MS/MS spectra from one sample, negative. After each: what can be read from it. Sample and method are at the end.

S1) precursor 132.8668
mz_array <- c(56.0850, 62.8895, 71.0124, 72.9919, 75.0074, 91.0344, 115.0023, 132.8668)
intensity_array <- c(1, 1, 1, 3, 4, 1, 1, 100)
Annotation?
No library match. No formula scored well. Retention 4.6 min. CE 30.

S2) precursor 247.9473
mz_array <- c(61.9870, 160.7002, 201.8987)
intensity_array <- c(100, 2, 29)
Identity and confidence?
Reads as inorganic or metal-containing ion. Estimated probability 0.80. Retention 2.2 min. CE 30.

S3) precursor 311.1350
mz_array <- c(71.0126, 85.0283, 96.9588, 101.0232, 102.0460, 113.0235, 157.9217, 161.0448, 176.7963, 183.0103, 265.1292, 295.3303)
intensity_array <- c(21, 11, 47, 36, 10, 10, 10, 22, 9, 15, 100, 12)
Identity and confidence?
Ion formula probably C12H23O9-. A better scan would help confirm this. Retention 4.4 min. CE 30.

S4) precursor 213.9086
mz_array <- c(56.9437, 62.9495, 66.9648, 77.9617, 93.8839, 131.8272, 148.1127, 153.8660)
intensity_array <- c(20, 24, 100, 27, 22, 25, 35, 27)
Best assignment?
Reads as inorganic or metal-containing ion. Estimated probability 0.65. Retention 6.3 min. CE 30.

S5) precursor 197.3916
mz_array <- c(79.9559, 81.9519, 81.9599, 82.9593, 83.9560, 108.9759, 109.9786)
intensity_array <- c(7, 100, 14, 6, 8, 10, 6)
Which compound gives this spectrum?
Reads as inorganic or metal-containing ion. Estimated probability 0.80. The spectrum may be mixed. Retention 6.3 min. CE 30.

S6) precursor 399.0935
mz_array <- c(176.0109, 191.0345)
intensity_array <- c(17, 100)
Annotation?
Tentatively Scopolin, COc1cc2ccc(=O)oc2cc1OC1OC(CO)C(O)C(O)C1O or a related isomer (C16H18O9, [M+HCOO]-). Estimated probability 0.57. Retention 3.8 min. CE 30.
Ranked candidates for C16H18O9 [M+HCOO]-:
57% Scopolin, COc1cc2ccc(=O)oc2cc1OC1OC(CO)C(O)C(O)C1O
13% Magnolioside, COc1cc2oc(=O)ccc2cc1OC1OC(CO)C(O)C(O)C1O
30% other

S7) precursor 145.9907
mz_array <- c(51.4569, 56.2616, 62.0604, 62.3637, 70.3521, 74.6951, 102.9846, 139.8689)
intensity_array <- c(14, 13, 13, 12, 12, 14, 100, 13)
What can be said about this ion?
Tentatively Procysteine, O=C1NC(C(=O)O)CS1 or a related isomer (C4H5NO3S, [M-H]-). Estimated probability 0.52. Retention 6.4 min. CE 30.
Ranked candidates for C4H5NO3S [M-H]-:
48% Procysteine, O=C1NC(C(=O)O)CS1
52% other

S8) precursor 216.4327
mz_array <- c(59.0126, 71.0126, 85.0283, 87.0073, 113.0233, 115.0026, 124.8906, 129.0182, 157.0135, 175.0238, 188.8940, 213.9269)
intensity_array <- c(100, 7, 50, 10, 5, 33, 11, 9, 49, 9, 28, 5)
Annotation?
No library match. No formula scored well. Retention 2.9 min. CE 30.

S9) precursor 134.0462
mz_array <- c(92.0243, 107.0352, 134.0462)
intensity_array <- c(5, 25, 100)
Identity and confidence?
Likely formula C5H5N5 ([M-H]-, ion C5H4N5-). A better scan would help confirm this. Estimated probability 0.91. Retention 4.5 min. CE 30.
Ranked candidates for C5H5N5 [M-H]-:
29% Adenine, Nc1nc[nH]c2ncnc1-2
6% 1H-Pyrazolo[3,4-d]pyrimidin-4-amine, Nc1ncnc2[nH]ncc12
65% other

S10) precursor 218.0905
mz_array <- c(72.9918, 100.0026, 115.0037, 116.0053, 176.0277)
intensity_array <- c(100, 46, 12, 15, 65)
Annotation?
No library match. No formula scored well. Retention 6.2 min. CE 30.

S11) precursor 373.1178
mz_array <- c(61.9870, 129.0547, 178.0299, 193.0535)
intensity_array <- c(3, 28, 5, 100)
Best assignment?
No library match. Tentative formulas, best first: C14H21N4O6S- (score 0.19, explains 95%). Losses from the precursor: C6H12O6 to 193.0535. Retention 7.5 min. CE 30.

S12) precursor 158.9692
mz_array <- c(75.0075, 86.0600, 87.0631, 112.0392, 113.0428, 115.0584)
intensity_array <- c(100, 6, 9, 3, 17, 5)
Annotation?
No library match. No formula scored well. Fragments with one fitting formula: 75.0075 C2H3O3-. Retention 7.2 min. CE 30.

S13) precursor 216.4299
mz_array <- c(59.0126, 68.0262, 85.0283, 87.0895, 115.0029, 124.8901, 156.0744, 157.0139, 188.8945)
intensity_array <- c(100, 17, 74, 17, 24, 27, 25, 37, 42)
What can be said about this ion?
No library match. No formula scored well. Retention 2.9 min. CE 30.

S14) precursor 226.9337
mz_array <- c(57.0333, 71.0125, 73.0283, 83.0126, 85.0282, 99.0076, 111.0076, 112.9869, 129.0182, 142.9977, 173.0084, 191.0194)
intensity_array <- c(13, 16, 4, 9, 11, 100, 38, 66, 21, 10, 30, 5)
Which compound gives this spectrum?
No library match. No formula scored well. The spectrum may be mixed. Retention 4.3 min. CE 30.

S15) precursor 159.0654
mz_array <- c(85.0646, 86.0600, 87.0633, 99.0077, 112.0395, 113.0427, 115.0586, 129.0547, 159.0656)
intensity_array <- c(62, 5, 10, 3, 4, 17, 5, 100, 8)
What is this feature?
Fragment formulas: 129.0547 C6H9O3-, 85.0646 C5H9O-. Likely formula C7H12O4 ([M-H]-, ion C7H11O4-). Estimated probability 0.71. Retention 7.5 min. CE 30.

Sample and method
Organism: Arabidopsis thaliana
Mass spectrometer: Thermo Q Exactive HF hybrid Orbitrap
This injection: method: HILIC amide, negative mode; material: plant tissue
Project: Arabidopsis Nit1 knockout metabolomics
Repository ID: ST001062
